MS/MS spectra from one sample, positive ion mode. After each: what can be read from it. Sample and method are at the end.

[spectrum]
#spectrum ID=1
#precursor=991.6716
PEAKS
496.3391 100; 497.3437 35; 518.3224 31; 105.1094 29; 184.0723 24
104.1067 23 C5H14NO+; 519.3298 22; 498.3392 16; 459.2469 15; 989.6019 15
991.6619 13 C48H101N2O14P2+ precursor; 508.3214 12; 479.3270 11; 207.1227 11 C9H19O5+; 254.9810 11
220.0227 10; 496.4476 10 C34H58NO+; 836.0543 10; 639.4327 10; 867.4973 10
168.8439 10; 335.0160 10
Assignment: The ion is C48H101N2O14P2+. A better scan would help confirm this. Confidence 0.95. RT = 6.8 min

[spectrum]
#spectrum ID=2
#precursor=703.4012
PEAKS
326.1707 100 C15H24N3O5+; 703.3976 40 C35H55N6O9+ precursor; 425.2369 38; 213.0874 37; 510.3327 37
411.2580 35; 538.3154 25; 590.3207 23; 183.1490 19 C10H19N2O+; 510.4583 18
229.1232 17; 397.2486 17 C24H33N2O3+; 298.1773 17; 327.1774 16; 220.1144 15
146.8302 15; 441.2531 14 C17H37N4O9+; 394.2354 14; 426.2419 14; 166.0865 13 C9H12NO2+
185.1656 13 C10H21N2O+; 298.2039 13
Assignment: Ion C35H55N6O9+, likely [M+H]+ of C35H54N6O9; structure open. A better scan would help confirm this. Confidence 0.86. RT = 4.4 min

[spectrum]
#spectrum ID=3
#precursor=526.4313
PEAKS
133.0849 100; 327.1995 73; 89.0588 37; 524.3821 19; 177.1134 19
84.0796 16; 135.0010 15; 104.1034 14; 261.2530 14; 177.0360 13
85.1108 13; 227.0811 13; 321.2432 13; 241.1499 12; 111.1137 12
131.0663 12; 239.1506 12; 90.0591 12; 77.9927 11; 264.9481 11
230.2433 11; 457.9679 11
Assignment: Best ion formula, uncertain: C27H60NO8+. This spectrum alone may not be enough to confirm it. Much of the strong signal is not assigned to this ion. RT = 7.9 min

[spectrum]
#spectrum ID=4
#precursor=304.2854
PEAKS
256.2646 100 C16H34NO+; 118.0833 19; 88.0725 17; 257.2726 16; 224.2298 10
147.1129 8; 227.1324 8; 113.1114 7; 242.2412 7; 259.1243 7
286.2927 6; 249.1803 6; 257.0231 6; 304.2873 5; 153.9283 3
Assignment: The ion is C17H38NO3+. A better scan would help confirm this. Confidence 0.93. RT = 6.0 min

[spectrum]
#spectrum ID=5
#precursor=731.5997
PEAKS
184.0744 100; 185.0757 14; 536.8060 11; 279.2238 11; 88.0669 11
616.3516 9; 263.9464 9; 86.0913 9; 146.9988 9; 183.9718 9
135.0071 9; 185.1276 8 C9H17N2O2+; 339.2831 8; 377.8824 8; 166.0581 8
308.2975 8; 624.8792 8; 592.5701 7; 591.6084 7 C40H79O2+; 619.1332 7
251.1232 7; 591.5477 7
Assignment: Best ion formula, uncertain: C41H84N2O6P+. A better scan would help confirm this. Confidence 0.85. RT = 7.2 min

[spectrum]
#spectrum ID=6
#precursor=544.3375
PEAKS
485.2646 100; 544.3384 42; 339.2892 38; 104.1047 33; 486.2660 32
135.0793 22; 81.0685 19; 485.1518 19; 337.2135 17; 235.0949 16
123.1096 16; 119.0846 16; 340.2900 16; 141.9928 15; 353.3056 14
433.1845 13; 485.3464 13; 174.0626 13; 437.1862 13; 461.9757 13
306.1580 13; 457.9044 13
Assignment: A weak lead: LPC 18:1, C26H52NO7P, [M+Na]+. RT = 6.9 min

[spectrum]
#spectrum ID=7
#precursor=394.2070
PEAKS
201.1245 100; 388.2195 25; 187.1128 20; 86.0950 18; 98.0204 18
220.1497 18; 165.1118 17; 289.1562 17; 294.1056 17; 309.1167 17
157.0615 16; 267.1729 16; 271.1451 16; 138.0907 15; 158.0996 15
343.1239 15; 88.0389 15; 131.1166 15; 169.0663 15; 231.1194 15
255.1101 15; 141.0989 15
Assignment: Low-mass fragments fit 88.0389 C3H6NO2+, 86.0950 C5H12N+. RT = 2.9 min

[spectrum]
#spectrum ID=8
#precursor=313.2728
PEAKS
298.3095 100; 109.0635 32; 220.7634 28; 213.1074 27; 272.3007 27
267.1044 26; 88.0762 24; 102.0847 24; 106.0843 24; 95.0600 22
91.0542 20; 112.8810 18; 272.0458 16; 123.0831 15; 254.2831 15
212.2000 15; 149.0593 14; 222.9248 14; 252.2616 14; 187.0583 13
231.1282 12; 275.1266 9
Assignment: Best ion formula, uncertain: C19H37O3+. May be an in-source fragment. Much of the strong signal is not assigned to this ion. RT = 6.6 min

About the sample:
Organism listed for the study: Homo sapiens
Acquired on: maXis
Preparation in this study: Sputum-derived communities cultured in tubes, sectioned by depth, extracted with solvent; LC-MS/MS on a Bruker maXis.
Treatment: tobramycin
Material: sputum culture section
Project: 3D WinCF Tubes
Repository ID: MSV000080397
